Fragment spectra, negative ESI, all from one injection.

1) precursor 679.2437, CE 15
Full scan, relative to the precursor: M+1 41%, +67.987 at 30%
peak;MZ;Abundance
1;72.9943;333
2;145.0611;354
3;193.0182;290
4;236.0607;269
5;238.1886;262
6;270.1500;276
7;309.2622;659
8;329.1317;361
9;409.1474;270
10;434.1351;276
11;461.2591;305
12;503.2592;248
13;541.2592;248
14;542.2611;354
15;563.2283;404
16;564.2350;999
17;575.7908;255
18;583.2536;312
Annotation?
Formula: undetermined. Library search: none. Eluted at 6.0 min.

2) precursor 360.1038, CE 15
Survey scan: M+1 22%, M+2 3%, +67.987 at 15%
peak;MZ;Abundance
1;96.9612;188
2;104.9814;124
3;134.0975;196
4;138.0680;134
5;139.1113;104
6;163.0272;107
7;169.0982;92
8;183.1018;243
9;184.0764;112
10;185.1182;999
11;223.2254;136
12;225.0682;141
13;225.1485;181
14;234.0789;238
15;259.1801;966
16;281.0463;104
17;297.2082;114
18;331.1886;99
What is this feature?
Formula: undetermined. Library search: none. Eluted at 6.1 min.

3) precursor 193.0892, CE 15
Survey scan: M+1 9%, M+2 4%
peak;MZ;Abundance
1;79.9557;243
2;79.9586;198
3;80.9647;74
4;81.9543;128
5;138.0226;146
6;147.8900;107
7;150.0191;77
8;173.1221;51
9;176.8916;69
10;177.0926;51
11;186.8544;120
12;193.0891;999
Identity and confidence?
Ion formula probably C8H17O3S-. This spectrum alone may not be enough to confirm it. Eluted at 6.6 min.

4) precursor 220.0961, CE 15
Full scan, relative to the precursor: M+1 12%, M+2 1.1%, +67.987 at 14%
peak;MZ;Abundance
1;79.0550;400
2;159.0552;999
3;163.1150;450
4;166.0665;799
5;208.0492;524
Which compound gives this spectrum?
Ion formula probably C12H14NO3-. This scan alone may not settle the call. Some main peaks are unassigned, so the spectrum may be mixed. Eluted at 6.7 min.

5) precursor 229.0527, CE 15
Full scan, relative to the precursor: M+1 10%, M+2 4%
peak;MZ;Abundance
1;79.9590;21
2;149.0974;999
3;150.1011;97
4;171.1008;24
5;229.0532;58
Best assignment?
Losses from the precursor: SO3 to 149.0974. Likely formula C10H14O4S ([M-H]-, ion C10H13O4S-). Likely class: Organic sulfuric acids and derivatives. This scan alone may not settle the call. Confidence 0.92. Eluted at 6.8 min.
Possible structures for C10H14O4S [M-H]- (probability): thymol sulfate, Cc1ccc(C(C)C)c(OS(=O)(=O)O)c1 (0.09); (2-methyl-5-propan-2-ylphenyl) hydrogen sulfate, Cc1ccc(C(C)C)cc1OS(=O)(=O)O (0.08); other (0.83)

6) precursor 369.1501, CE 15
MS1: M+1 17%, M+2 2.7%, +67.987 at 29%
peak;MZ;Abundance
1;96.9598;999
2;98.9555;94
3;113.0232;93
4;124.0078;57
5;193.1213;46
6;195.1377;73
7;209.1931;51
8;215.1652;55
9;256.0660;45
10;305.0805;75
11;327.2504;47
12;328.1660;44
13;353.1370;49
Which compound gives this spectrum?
Candidate ion formulas, none certain: C17H25N2O5S-, score 0.15. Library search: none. Eluted at 7.2 min.

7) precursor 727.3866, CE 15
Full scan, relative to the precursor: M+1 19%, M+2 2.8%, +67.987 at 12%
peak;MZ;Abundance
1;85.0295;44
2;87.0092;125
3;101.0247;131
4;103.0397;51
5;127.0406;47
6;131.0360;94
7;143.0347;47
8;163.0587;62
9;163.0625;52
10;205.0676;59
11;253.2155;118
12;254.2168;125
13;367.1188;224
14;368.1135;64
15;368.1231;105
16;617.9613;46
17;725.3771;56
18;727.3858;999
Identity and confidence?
Formula: undetermined. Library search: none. Eluted at 7.9 min.

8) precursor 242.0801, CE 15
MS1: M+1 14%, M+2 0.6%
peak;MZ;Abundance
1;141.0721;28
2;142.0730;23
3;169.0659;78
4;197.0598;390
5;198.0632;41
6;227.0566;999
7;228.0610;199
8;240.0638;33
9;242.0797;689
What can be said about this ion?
Losses from the precursor: CH3NO to 197.0598. Candidate ion formulas, none certain: C7H17NO6P-, score 0.33; C12H11F3NO-, score 0.21. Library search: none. Eluted at 8.0 min.

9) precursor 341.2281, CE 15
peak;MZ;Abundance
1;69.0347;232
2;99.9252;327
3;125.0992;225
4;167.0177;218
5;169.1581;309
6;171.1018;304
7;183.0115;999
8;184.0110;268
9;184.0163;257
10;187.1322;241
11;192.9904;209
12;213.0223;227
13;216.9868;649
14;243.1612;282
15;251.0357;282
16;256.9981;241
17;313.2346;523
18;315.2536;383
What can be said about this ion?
Losses from the precursor: CO to 313.2346. Formula: undetermined. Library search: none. The spectrum may be mixed. Eluted at 8.1 min.

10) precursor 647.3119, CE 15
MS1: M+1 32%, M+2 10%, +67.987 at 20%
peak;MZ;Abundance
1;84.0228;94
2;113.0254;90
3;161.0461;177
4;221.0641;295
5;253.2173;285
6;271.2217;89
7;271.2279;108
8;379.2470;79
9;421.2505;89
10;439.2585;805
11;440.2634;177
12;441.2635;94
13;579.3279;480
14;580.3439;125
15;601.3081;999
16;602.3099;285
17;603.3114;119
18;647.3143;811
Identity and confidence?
Losses from the precursor: CH2O2 to 601.3081. Formula: undetermined. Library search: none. Eluted at 8.2 min.

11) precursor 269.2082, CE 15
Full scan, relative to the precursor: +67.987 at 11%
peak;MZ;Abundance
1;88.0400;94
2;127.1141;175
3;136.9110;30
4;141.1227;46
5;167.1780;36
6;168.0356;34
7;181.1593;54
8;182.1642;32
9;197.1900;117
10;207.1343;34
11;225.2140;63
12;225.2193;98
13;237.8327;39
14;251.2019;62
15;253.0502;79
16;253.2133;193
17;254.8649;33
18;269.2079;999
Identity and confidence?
Losses from the precursor: CO2 to 225.2193. Formula: undetermined. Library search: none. Eluted at 8.6 min.

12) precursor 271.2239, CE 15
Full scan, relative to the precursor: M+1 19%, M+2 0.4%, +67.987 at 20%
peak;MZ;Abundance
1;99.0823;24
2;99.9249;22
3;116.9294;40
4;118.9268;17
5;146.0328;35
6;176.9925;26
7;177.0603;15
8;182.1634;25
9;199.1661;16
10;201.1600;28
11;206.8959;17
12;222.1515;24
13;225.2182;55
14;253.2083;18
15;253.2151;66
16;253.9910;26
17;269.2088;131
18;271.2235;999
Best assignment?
Losses from the precursor: H2O to 253.2151, CH2O2 to 225.2182. Formula: undetermined. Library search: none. Eluted at 8.6 min.

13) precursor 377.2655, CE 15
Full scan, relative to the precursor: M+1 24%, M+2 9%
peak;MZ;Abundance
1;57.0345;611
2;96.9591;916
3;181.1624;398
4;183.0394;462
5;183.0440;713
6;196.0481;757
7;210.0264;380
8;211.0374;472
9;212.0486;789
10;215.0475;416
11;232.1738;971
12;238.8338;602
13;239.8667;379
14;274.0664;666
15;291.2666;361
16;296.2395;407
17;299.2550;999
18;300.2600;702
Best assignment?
Losses from the precursor: C3H2O3 to 291.2666. Formula: undetermined. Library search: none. Eluted at 8.7 min.

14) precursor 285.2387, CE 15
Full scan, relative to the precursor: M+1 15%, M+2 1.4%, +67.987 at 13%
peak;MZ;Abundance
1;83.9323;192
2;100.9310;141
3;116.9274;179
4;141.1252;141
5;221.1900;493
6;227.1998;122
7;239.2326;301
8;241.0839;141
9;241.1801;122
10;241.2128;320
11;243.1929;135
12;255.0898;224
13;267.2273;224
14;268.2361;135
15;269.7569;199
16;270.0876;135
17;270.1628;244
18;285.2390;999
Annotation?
Losses from the precursor: H2O to 267.2273, C3H6 to 243.1929, CH2O2 to 239.2326. Formula: undetermined. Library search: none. Eluted at 8.8 min.

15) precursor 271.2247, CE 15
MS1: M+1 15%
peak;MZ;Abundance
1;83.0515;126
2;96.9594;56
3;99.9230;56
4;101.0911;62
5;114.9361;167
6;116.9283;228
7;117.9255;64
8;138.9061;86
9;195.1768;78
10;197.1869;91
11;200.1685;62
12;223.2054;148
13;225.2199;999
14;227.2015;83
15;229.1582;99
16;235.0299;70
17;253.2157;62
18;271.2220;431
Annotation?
Losses from the precursor: CH2O2 to 225.2199. Formula: undetermined. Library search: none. Eluted at 9.2 min.

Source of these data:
MS platform: Waters SYNAPT G2-S
